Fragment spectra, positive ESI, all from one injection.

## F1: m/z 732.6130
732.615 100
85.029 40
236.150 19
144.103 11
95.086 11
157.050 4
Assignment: Small ions: 144.103 C7H14NO2+, 95.086 C7H11+, 85.029 C4H5O2+. Eluted at 1379 s.

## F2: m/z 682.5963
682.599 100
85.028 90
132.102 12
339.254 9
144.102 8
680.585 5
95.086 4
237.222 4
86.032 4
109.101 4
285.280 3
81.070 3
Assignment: Formula candidates: C41H80NO6+ 0.85. If C41H80NO6+: fragments: 339.254 C20H35O4+, 237.222 C16H29O+, 109.101 C8H13+, 95.086 C7H11+, 85.028 C4H5O2+. Eluted at 1389 s.

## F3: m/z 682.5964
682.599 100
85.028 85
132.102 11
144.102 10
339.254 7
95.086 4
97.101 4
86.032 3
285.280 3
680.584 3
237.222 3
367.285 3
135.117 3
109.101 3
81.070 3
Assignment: Formula candidates: C41H80NO6+ 0.85. If C41H80NO6+: fragments: 97.101 C7H13+, 95.086 C7H11+, 85.028 C4H5O2+. Eluted at 1392 s.

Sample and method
Organism or sample type: Orbicella faveolata
Instrument: impact II
Preparation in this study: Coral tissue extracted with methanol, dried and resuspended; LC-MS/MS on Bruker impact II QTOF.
Setting: ECA
Material: coral tissue extract
Time: Summer
Treatment: epoxy
Study: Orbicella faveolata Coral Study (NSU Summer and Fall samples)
